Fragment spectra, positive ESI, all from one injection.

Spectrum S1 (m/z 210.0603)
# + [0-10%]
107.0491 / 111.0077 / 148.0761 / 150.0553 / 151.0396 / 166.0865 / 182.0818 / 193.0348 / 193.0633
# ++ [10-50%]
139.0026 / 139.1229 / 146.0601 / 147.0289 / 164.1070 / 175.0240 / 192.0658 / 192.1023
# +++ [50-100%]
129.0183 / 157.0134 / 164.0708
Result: Tentatively Citric acid, O=C(O)CC(O)(CC(=O)O)C(=O)O (C6H8O7, [M+NH4]+). Estimated probability 0.65. Retention 31 s.
Possible structures for C6H8O7 [M+NH4]+ (probability): Citric acid, O=C(O)CC(O)(CC(=O)O)C(=O)O: 0.65; 2-(dioxiran-3-ylmethyl)-2-hydroxybutanedioic acid, O=C(O)CC(O)(CC1OO1)C(=O)O: 0.11; 2-[(3R)-3,5,5-trihydroxy-2-oxooxolan-3-yl]acetic acid, O=C(O)CC1(O)CC(O)(O)OC1=O: 0.06; 1-hydroxypropane-1,1,3-tricarboxylic acid, O=C(O)CCC(O)(C(=O)O)C(=O)O: 0.05; none of these: 0.13
Assigned peaks: 175.0240 C6H7O6+ loss of H2O + NH3; 157.0134 C6H5O5+ loss of 2 H2O + NH3; 147.0289 C5H7O5+ loss of CH5NO2; 129.0183 C5H5O4+ loss of CH7NO3

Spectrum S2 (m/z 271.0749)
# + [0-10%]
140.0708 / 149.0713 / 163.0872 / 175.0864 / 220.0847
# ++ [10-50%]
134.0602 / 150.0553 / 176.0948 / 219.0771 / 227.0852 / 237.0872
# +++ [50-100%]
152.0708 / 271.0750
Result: Tentatively Cc1ncc(CO)c(C2NC(C(=O)O)CS2)c1O (C11H14N2O4S, [M+H]+). Class: Carboxylic acids and derivatives. Estimated probability 0.56. Retention 32 s.
Possible structures for C11H14N2O4S [M+H]+ (probability): Cc1ncc(CO)c(C2NC(C(=O)O)CS2)c1O: 0.56; Cc1ncc(CO)c(C=NC(CS)C(=O)O)c1O (in silico): 0.07; none of these: 0.37
Assigned peaks: 271.0750 C11H15N2O4S+ (precursor); 237.0872 C11H13N2O4+ loss of H2S; 227.0852 C10H15N2O2S+ loss of CO2; 219.0771 C11H11N2O3+ loss of H4OS; 176.0948 C10H12N2O+•; 175.0864 C10H11N2O+ loss of CH4O3S; 163.0872 C9H11N2O+; 152.0708 C8H10NO2+; 150.0553 C8H8NO2+; 149.0713 C8H9N2O+; 134.0602 C8H8NO+

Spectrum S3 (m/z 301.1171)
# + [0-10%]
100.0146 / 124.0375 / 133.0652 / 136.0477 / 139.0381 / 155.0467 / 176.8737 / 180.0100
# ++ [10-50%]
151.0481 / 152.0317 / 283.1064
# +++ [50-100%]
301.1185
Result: Precursor loses H2O to 283.1064. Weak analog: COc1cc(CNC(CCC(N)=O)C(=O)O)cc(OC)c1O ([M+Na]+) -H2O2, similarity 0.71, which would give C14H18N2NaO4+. Retention 86 s.

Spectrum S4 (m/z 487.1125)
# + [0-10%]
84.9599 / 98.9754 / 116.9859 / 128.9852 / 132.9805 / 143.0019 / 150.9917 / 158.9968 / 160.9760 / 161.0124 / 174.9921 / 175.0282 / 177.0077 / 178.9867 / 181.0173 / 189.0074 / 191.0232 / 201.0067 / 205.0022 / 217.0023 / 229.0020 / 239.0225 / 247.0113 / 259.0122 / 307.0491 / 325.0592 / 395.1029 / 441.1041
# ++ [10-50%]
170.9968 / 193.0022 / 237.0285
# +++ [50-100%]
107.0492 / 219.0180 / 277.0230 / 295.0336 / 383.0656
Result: Small ions: 107.0492 C7H7O+. Ranked ion formulas (unconfirmed): C18H23N4O10S+, score 0.13. Retention 88 s.

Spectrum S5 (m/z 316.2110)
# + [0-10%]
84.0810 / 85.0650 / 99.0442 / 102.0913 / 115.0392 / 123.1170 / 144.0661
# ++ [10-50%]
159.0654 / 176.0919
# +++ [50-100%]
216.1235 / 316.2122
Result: Tentatively COC(=O)CCC(=O)OCCN1C(C)(C)CC(O)CC1(C)C (C16H29NO5, [M+H]+). Estimated probability 0.66. Retention 92 s.
Possible structures for C16H29NO5 [M+H]+ (probability): COC(=O)CCC(=O)OCCN1C(C)(C)CC(O)CC1(C)C: 0.66; C=C(CC(=O)OC)OOCCN1C(C)(C)CC(O)CC1(C)C: 0.06; COC(=O)CCC(=O)OCCN1C(C)(C)CCC(O)C1(C)C: 0.03; none of these: 0.25
Assigned peaks: 316.2122 C16H30NO5+ (precursor); 216.1235 C10H18NO4+; 176.0919 C7H14NO4+; 159.0654 C7H11O4+; 115.0392 C5H7O3+; 102.0913 C5H12NO+; 99.0442 C5H7O2+; 85.0650 C5H9O+; 84.0810 C5H10N+

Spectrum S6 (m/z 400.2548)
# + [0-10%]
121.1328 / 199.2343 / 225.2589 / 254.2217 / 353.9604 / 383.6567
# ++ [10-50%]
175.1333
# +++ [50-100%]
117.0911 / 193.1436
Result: Ranked ion formulas (unconfirmed): C17H38NO9+, score 0.51. If right, neutral C17H34O9, [M+NH4]+. If C17H38NO9+: fragments: 193.1436 C9H21O4+, 175.1333 C9H19O3+, 117.0911 C6H13O2+. Retention 98 s.

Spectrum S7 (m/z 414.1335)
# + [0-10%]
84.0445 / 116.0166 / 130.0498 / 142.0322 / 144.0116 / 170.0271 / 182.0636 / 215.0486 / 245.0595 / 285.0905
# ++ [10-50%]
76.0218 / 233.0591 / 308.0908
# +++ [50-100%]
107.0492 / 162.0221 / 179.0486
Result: Tentatively S-(4-Hydroxybenzyl)glutathione, NC(CCC(=O)NC(CSCc1ccc(O)cc1)C(=O)NCC(=O)O)C(=O)O or a related isomer (C17H23N3O7S, [M+H]+). Estimated probability 0.65. Retention 99 s.
Possible structures for C17H23N3O7S [M+H]+ (probability): S-(4-Hydroxybenzyl)glutathione, NC(CCC(=O)NC(CSCc1ccc(O)cc1)C(=O)NCC(=O)O)C(=O)O: 0.17; NC(CCC(=O)NC(CSCc1ccccc1O)C(=O)NCC(=O)O)C(=O)O: 0.03; none of these: 0.80
Assigned peaks: 308.0908 C10H18N3O6S+; 182.0636 C9H12NOS+; 162.0221 C5H8NO3S+; 144.0116 C5H6NO2S+; 130.0498 C5H8NO3+; 116.0166 C4H6NOS+; 107.0492 C7H7O+; 76.0218 C2H6NS+

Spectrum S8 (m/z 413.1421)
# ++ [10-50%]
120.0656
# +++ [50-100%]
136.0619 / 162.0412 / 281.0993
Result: [M+H]+ of C15H20N6O8, probably N6-Threonylcarbamoyladenosine, CC(O)C(NC(=O)Nc1ncnc2c1ncn2C1OC(CO)C(O)C1O)C(=O)O. Estimated probability 0.76. Retention 101 s.
Possible structures for C15H20N6O8 [M+H]+ (probability): N6-Threonylcarbamoyladenosine, CC(O)C(NC(=O)Nc1ncnc2c1ncn2C1OC(CO)C(O)C1O)C(=O)O: 0.76; none of these: 0.24
Assigned peaks: 281.0993 C10H13N6O4+; 162.0412 C6H4N5O+; 136.0619 C5H6N5+ protonated adenine; 120.0656 C4H10NO3+

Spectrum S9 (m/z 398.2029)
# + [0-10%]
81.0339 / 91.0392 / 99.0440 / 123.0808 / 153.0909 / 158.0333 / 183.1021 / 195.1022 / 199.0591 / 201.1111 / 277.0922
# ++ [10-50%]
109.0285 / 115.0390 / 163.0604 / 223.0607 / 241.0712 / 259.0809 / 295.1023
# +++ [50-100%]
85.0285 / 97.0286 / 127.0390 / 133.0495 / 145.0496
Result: Tentatively C=C(C)CCOC1OC(COC2OCC(O)C(O)C2O)C(O)C(O)C1O or a related isomer (C16H28O10, [M+NH4]+). Estimated probability 0.52. Retention 106 s.
Possible structures for C16H28O10 [M+NH4]+ (probability): C=C(C)CCOC1OC(COC2OCC(O)C(O)C2O)C(O)C(O)C1O: 0.08; C=C(C)CCOC1OC(COC2OC(CO)C(O)C2O)C(O)C(O)C1O: 0.05; CCC=CCOC1OC(COC2OCC(O)C(O)C2O)C(O)C(O)C1O: 0.05; none of these: 0.82
Assigned peaks: 295.1023 C11H19O9+; 183.1021 C10H15O3+; 163.0604 C6H11O5+; 145.0496 C6H9O4+; 133.0495 C5H9O4+; 127.0390 C6H7O3+; 115.0390 C5H7O3+; 109.0285 C6H5O2+; 97.0286 C5H5O2+; 85.0285 C4H5O2+

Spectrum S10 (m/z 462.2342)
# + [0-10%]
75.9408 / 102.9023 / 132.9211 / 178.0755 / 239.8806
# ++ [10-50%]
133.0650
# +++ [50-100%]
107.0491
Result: Tentative composition C21H36NO10+. Estimated probability 0.73. Retention 115 s.
Assigned peaks: 133.0650 C9H9O+; 107.0491 C7H7O+

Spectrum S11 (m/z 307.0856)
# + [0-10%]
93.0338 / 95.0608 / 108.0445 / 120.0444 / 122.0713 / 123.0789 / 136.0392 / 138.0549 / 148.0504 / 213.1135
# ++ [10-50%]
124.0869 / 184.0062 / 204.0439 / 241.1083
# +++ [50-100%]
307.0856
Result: [M+H]+ of C13H14N4O3S, probably Cc1cc(C)nc(NS(=O)(=O)c2ccc(NC=O)cc2)n1. Estimated probability 0.73. Retention 118 s.
Possible structures for C13H14N4O3S [M+H]+ (probability): Cc1cc(C)nc(NS(=O)(=O)c2ccc(NC=O)cc2)n1: 0.73; none of these: 0.27
Assigned peaks: 307.0856 C13H15N4O3S+ (precursor); 241.1083 C13H13N4O+ loss of H2O2S; 204.0439 C6H10N3O3S+; 184.0062 C7H6NO3S+; 148.0504 C7H6N3O+; 138.0549 C7H8NO2+; 136.0392 C7H6NO2+; 124.0869 C6H10N3+; 123.0789 C6H9N3+•; 120.0444 C7H6NO+; 93.0338 C6H5O+

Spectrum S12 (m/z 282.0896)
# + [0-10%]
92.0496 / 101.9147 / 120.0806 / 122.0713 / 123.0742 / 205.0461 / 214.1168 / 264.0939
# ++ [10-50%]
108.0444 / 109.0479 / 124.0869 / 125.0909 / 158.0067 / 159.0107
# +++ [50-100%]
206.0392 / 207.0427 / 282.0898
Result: Small ions: 124.0869 C6H10N3+, 120.0806 C8H10N+, 108.0444 C6H6NO+. Retention 119 s.

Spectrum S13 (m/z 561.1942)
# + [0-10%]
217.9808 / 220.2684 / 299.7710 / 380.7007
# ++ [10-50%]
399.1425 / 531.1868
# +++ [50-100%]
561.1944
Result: Ion formula C26H34NaO12+; adduct and structure open. Retention 122 s.

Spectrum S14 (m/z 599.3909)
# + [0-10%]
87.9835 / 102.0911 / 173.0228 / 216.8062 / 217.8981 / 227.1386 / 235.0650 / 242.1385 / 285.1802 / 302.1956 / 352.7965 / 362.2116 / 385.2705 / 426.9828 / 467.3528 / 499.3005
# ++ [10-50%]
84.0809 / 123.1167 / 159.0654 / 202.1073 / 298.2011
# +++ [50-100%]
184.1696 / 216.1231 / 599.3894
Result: Tentative composition C31H55N2O9+. Estimated probability 0.67. Retention 124 s.
Assigned peaks: 599.3894 C31H55N2O9+ (precursor); 499.3005 C25H43N2O8+; 385.2705 C20H37N2O5+; 302.1956 C15H28NO5+; 298.2011 C16H28NO4+; 285.1802 C14H25N2O4+; 242.1385 C12H20NO4+; 227.1386 C11H19N2O3+; 216.1231 C10H18NO4+; 202.1073 C9H16NO4+; 184.1696 C11H22NO+; 159.0654 C7H11O4+; 123.1167 C9H15+; 102.0911 C5H12NO+; 84.0809 C5H10N+

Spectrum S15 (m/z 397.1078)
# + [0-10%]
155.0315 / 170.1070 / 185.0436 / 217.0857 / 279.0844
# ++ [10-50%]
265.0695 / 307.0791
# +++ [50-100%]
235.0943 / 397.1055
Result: Ranked ion formulas (unconfirmed): C20H22NaO5S+, score 0.09. Retention 128 s.

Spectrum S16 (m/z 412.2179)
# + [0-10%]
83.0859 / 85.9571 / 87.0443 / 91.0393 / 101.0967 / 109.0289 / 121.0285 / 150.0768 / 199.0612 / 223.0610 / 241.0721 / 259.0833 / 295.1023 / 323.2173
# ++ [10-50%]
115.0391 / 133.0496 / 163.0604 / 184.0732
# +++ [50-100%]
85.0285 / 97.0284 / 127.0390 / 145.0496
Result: Likely 3-Hexenylvicianoside, CCC=CCCOC1OC(COC2OCC(O)C(O)C2O)C(O)C(O)C1O or a close isomer (C17H30O10, [M+NH4]+). Class: Fatty Acyls. Estimated probability 0.75. Retention 129 s.
Possible structures for C17H30O10 [M+NH4]+ (probability): 3-Hexenylvicianoside, CCC=CCCOC1OC(COC2OCC(O)C(O)C2O)C(O)C(O)C1O: 0.40; CCC=CCCOC1OC(COC2OC(CO)C(O)C2O)C(O)C(O)C1O: 0.09; CCC=CCCOC1OC(COC2OCC(O)(CO)C2O)C(O)C(O)C1O: 0.04; none of these: 0.47
Assigned peaks: 223.0610 C11H11O5+; 184.0732 C9H12O4+•; 163.0604 C6H11O5+; 150.0768 C5H12NO4+; 145.0496 C6H9O4+; 133.0496 C5H9O4+; 127.0390 C6H7O3+; 115.0391 C5H7O3+; 109.0289 C6H5O2+; 101.0967 C6H13O+; 97.0284 C5H5O2+; 87.0443 C4H7O2+; 85.0285 C4H5O2+; 83.0859 C6H11+

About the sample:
Organism: Cucumis melo
MS platform: Q Exactive
Material: root
Treatment: Pseudomonas 1606 and 3610 together
Data set: bacterized plants
Keywords: Bacterized plants
